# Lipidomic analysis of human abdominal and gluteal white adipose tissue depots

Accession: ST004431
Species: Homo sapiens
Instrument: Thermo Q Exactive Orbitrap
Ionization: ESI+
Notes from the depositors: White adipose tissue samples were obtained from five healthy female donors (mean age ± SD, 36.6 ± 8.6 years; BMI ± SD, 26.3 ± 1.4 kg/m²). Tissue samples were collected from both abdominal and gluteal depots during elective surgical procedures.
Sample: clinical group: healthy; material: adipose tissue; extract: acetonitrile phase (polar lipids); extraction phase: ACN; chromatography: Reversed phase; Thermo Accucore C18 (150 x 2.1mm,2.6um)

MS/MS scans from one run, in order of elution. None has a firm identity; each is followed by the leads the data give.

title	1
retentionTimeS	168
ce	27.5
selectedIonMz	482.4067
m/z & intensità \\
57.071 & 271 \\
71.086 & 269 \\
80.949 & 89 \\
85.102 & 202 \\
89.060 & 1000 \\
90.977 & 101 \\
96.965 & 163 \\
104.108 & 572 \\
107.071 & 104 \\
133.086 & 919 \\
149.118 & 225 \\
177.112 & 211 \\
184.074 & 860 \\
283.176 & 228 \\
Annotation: Low-mass fragments fit 149.118 C7H17O3+, 133.086 C6H13O3+, 107.071 C4H11O3+, 104.108 C5H14NO+, 89.060 C4H9O2+. Possible markers: 133.086 (polyethylene glycol unit), 104.108 (choline), 89.060 (polyethylene glycol unit). No formula scored well. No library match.

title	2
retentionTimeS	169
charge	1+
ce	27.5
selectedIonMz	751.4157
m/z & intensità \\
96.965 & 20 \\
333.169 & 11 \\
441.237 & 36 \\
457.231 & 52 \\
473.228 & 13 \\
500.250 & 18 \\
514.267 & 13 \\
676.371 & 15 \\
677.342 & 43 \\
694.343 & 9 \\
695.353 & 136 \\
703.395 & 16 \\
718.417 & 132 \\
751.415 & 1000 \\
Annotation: Neutral losses: C4H8 to 695.353. Formula candidates: C40H60N2NaO10+, score 0.17; C35H64N2O13P+, score 0.15. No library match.

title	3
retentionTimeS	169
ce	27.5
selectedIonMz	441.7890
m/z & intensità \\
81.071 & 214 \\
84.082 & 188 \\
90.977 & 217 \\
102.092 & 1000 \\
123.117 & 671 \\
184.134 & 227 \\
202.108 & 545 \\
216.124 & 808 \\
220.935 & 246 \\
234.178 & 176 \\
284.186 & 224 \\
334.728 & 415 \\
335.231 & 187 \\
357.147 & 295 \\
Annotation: Low-mass fragments fit 123.117 C9H15+, 102.092 C5H12NO+. No formula scored well. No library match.

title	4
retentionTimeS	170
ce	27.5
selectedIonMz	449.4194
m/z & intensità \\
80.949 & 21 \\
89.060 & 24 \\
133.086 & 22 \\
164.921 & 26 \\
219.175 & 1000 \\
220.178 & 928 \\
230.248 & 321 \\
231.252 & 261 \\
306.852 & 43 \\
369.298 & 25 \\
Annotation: Composition C29H54NO2+; not identified further. Class: Benzene and substituted derivatives. The selected precursor is its M+1 isotope peak. Estimated probability 0.97.

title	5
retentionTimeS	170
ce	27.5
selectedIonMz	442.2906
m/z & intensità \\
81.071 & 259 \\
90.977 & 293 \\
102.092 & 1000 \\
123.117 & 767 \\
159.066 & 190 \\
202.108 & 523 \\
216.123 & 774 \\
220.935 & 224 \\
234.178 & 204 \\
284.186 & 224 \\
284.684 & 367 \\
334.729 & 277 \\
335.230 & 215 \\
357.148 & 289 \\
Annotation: Low-mass fragments fit 159.066 C7H11O4+, 123.117 C9H15+, 102.092 C5H12NO+. No formula scored well. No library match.

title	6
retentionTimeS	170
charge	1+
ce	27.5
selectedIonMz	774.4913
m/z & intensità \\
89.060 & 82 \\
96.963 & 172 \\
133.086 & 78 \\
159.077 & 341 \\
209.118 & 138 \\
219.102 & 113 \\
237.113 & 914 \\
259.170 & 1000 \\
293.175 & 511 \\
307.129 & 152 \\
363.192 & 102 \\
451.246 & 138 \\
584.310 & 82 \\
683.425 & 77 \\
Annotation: Low-mass fragments fit 159.077 C6H11N2O3+, 133.086 C6H13O3+. No formula scored well. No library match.

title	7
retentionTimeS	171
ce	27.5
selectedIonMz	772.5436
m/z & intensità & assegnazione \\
83.086 & 117 & C6H11+ \\
89.060 & 714 & C4H9O2+ \\
93.071 & 76 & C7H9+ \\
96.964 & 100 &  \\
107.086 & 232 & C8H11+ \\
121.102 & 292 & C9H13+ \\
133.086 & 597 & C6H13O3+ \\
135.117 & 1000 & C10H15+ \\
149.118 & 118 & C7H17O3+ \\
149.133 & 109 & C11H17+ \\
177.113 & 203 & C8H17O4+ \\
191.180 & 155 & C14H23+ \\
239.149 & 70 & C10H23O6+ \\
259.170 & 88 & C17H23O2+ \\
Annotation: Best ion formula, uncertain: C38H78NO14+. This spectrum alone may not be enough to confirm it. Estimated probability 0.80.

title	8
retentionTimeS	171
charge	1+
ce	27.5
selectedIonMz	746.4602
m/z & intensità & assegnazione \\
141.066 & 27 &  \\
159.077 & 156 & C6H11N2O3+ \\
203.107 & 38 &  \\
219.102 & 44 & C13H15O3+ \\
237.113 & 77 & C13H17O4+ \\
259.170 & 1000 & C17H23O2+ \\
265.180 & 27 &  \\
275.165 & 45 & C17H23O3+ \\
293.175 & 117 & C17H25O4+ \\
307.129 & 45 & C15H19N2O5+ \\
363.192 & 28 &  \\
433.234 & 26 &  \\
451.245 & 39 &  \\
Annotation: Best ion formula, uncertain: C40H64N3O10+. Estimated probability 0.54.
